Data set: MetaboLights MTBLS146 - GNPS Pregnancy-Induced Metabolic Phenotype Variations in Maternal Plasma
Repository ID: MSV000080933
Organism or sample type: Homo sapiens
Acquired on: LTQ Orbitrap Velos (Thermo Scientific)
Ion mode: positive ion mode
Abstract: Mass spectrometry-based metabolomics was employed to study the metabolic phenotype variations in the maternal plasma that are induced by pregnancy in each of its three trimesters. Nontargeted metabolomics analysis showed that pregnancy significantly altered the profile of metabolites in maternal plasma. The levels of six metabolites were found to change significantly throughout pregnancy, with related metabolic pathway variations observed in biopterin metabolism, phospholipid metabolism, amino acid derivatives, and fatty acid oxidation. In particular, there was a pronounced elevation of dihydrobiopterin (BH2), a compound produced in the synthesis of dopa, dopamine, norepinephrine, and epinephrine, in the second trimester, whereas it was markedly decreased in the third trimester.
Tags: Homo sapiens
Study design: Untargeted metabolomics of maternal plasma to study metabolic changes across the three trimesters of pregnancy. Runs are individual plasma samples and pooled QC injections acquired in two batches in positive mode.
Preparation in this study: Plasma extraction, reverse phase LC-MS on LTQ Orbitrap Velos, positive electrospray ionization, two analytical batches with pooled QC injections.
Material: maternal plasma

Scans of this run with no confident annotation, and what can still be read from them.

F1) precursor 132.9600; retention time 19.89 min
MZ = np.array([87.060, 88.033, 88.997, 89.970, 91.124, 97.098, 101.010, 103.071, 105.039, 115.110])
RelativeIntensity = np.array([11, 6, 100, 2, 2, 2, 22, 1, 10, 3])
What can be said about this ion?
Reads as inorganic or metal-containing ion. A better scan would help confirm this. Estimated probability 0.78.

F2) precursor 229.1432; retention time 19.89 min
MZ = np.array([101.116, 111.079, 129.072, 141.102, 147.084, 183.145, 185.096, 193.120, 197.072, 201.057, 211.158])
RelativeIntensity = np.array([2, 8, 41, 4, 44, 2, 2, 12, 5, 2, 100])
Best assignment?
Ion formula C12H21O4+; adduct and structure open. A better scan would help confirm this. Some main peaks are unassigned, so the spectrum may be mixed.

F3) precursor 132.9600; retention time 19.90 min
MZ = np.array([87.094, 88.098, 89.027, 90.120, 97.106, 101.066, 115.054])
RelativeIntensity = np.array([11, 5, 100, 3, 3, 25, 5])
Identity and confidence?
Reads as inorganic or metal-containing ion. A better scan would help confirm this. Estimated probability 0.78.

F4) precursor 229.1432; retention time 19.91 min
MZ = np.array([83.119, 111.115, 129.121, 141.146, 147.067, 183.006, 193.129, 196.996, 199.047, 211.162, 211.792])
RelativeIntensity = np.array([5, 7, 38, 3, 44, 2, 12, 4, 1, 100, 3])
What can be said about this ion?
Ion formula C12H21O4+; adduct and structure open. A better scan would help confirm this. Some main peaks are unassigned, so the spectrum may be mixed.

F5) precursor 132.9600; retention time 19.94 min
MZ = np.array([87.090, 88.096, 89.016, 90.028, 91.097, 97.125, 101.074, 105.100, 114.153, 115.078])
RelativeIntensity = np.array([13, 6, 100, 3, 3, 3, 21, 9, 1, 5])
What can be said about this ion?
Reads as inorganic or metal-containing ion. A better scan would help confirm this. Estimated probability 0.78.

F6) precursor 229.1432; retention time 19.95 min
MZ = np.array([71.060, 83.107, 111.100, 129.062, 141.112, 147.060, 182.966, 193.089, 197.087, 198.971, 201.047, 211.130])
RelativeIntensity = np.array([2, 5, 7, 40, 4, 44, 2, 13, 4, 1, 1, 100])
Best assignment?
Ion formula probably C12H21O4+. A better scan would help confirm this.

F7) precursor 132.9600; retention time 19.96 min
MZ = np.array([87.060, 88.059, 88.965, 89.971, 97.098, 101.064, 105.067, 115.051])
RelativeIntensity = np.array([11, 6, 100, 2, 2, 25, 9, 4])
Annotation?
Reads as inorganic or metal-containing ion. A better scan would help confirm this. Estimated probability 0.78.

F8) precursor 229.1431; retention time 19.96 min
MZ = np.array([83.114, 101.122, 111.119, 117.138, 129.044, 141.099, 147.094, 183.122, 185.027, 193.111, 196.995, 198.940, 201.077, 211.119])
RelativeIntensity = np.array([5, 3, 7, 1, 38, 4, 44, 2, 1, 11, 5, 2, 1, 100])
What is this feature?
Ion formula probably C12H21O4+. A better scan would help confirm this. Some main peaks are unassigned, so the spectrum may be mixed.

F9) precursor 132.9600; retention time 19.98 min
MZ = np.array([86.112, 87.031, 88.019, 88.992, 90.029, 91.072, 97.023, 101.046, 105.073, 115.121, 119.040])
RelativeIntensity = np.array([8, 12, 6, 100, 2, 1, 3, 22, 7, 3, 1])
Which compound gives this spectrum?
Reads as inorganic or metal-containing ion. A better scan would help confirm this. Estimated probability 0.78.

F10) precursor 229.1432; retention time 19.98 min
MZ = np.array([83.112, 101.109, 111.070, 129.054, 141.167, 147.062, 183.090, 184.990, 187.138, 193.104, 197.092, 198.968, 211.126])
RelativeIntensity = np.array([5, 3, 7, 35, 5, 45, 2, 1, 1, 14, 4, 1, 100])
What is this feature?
Ion formula probably C12H21O4+. A better scan would help confirm this. Some main peaks are unassigned, so the spectrum may be mixed.

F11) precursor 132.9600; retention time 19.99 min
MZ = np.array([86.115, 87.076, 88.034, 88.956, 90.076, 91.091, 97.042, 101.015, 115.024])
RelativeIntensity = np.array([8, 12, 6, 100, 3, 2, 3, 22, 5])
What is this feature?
Reads as inorganic or metal-containing ion. A better scan would help confirm this. Estimated probability 0.78.

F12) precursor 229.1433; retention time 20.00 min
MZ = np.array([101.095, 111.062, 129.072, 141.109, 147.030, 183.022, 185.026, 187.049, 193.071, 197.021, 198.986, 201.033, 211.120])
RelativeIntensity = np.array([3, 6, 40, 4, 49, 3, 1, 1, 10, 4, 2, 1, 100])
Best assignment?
Ion formula C12H21O4+; adduct and structure open. A better scan would help confirm this. Some main peaks are unassigned, so the spectrum may be mixed.

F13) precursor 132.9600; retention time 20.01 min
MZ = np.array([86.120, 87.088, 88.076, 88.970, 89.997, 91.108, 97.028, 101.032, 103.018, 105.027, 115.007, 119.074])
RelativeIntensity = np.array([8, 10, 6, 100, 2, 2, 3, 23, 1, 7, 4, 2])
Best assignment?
Reads as inorganic or metal-containing ion. A better scan would help confirm this. Estimated probability 0.78.

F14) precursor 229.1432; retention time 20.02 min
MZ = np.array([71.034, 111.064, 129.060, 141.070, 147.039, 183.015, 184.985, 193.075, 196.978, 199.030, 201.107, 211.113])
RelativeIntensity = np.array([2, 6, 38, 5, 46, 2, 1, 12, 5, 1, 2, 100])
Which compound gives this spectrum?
Ion formula probably C12H21O4+. A better scan would help confirm this. Some main peaks are unassigned, so the spectrum may be mixed.
